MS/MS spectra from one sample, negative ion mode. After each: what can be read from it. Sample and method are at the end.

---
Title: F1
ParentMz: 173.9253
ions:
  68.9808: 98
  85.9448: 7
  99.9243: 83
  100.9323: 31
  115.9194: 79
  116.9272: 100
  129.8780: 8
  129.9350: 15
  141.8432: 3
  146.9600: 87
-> Likely inorganic or metal-containing ion. (p = 0.80). Elutes at 6.4 min. Collision energy 21.5.

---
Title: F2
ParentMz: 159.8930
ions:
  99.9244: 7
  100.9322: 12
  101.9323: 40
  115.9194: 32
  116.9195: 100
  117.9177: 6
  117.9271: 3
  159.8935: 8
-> Likely inorganic or metal-containing ion. (p = 0.80) The spectrum may be mixed. Elutes at 6.3 min. Collision energy 21.5.

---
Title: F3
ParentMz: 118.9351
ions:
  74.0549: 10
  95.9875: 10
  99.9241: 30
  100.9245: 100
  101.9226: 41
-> Likely inorganic or metal-containing ion. This scan alone may not settle the call. (p = 0.78) The spectrum may be mixed. Elutes at 6.4 min. Collision energy 21.5.

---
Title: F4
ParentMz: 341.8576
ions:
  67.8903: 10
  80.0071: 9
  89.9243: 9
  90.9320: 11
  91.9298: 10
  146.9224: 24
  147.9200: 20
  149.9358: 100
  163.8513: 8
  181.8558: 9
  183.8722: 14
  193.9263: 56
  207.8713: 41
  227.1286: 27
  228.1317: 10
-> Likely inorganic or metal-containing ion. (p = 0.80). Elutes at 6.3 min. Collision energy 21.5.

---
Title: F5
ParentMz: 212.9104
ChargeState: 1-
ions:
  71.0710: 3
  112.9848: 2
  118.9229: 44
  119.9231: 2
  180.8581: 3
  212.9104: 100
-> Likely inorganic or metal-containing ion. (p = 0.80). Elutes at 6.3 min. Collision energy 21.5.

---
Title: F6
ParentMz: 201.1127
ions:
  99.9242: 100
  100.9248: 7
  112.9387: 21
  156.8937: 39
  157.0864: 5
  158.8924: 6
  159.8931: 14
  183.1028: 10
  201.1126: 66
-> Likely inorganic or metal-containing ion. This scan alone may not settle the call. (p = 0.78) The spectrum may be mixed. Elutes at 6.3 min. Collision energy 21.5.

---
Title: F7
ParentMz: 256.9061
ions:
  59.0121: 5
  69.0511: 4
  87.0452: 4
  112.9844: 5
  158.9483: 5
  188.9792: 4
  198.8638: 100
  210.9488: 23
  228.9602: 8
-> Likely inorganic or metal-containing ion. This scan alone may not settle the call. (p = 0.78). Elutes at 6.3 min. Collision energy 21.5.

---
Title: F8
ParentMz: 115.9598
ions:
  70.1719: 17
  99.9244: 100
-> Likely inorganic or metal-containing ion. This scan alone may not settle the call. (p = 0.78) The spectrum may be mixed. Elutes at 6.4 min. Collision energy 21.5.

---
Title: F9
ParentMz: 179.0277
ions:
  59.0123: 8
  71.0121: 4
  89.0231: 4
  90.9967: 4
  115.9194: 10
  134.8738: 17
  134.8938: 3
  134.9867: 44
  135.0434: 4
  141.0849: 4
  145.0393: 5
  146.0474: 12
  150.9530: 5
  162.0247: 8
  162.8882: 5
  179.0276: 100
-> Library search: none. Formula: undetermined. The spectrum may be mixed. Elutes at 6.3 min. Collision energy 21.5.

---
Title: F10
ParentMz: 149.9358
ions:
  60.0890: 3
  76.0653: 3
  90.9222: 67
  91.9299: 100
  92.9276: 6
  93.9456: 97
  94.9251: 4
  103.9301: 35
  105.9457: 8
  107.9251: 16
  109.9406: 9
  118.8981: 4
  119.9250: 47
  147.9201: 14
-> Likely inorganic or metal-containing ion. (p = 0.80). Elutes at 6.3 min. Collision energy 21.5.

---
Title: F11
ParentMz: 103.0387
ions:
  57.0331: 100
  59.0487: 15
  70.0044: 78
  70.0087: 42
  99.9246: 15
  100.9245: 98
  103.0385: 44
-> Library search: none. Formula: undetermined. Losses from the precursor: CH2O2 to 57.0331. The spectrum may be mixed. Elutes at 6.3 min. Collision energy 21.5.

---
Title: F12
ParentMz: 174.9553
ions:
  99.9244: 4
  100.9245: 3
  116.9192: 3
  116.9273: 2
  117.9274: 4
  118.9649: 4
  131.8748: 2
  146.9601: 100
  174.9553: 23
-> Likely inorganic or metal-containing ion. (p = 0.80). Elutes at 6.3 min. Collision energy 21.5.

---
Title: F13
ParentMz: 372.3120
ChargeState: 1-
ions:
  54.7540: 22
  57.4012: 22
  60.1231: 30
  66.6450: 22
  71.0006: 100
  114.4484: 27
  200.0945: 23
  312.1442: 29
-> Tentatively NAE 18:0, CCCCCCCCCCCCCCCCCC(=O)NCCO or a related isomer (C20H41NO2, [M+HCOO]-). Some main peaks are unassigned, so the spectrum may be mixed. Elutes at 6.4 min. Collision energy 21.5.

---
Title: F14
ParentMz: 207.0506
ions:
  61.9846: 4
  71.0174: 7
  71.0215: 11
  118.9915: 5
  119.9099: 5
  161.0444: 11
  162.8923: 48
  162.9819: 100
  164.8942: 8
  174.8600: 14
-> Likely inorganic or metal-containing ion. (p = 0.80) The spectrum may be mixed. Elutes at 6.3 min. Collision energy 21.5.

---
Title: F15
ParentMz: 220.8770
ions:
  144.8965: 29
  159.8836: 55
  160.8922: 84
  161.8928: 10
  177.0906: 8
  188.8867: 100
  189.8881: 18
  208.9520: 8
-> Likely inorganic or metal-containing ion. (p = 0.80). Elutes at 6.4 min. Collision energy 21.5.

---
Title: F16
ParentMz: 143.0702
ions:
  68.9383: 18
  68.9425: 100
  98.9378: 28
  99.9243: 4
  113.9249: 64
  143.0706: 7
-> Likely inorganic or metal-containing ion. This scan alone may not settle the call. (p = 0.78) The spectrum may be mixed. Elutes at 6.4 min. Collision energy 21.5.

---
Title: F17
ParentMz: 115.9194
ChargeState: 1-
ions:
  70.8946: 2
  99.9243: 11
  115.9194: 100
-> Likely inorganic or metal-containing ion. This scan alone may not settle the call. (p = 0.78). Elutes at 6.3 min. Collision energy 21.5.

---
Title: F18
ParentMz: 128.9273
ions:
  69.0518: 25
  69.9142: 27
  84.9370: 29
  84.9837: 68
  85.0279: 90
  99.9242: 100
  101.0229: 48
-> Likely inorganic or metal-containing ion. This scan alone may not settle the call. (p = 0.78) The spectrum may be mixed. Elutes at 6.3 min. Collision energy 21.5.

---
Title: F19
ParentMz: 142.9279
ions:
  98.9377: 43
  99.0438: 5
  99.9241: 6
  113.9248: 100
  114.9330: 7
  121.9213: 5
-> Likely inorganic or metal-containing ion. (p = 0.80). Elutes at 6.4 min. Collision energy 21.5.

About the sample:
Source: Solanum lycopersicum
Instrument: Thermo Q Exactive Plus Orbitrap
Preparation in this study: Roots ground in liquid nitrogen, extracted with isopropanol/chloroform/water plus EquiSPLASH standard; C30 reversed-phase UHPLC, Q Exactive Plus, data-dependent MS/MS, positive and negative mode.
Material: roots
Strain: Moneymaker
Extract: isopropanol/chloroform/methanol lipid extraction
Method: C30 reversed phase, negative mode
Treatment: control (no waterlogging)
Data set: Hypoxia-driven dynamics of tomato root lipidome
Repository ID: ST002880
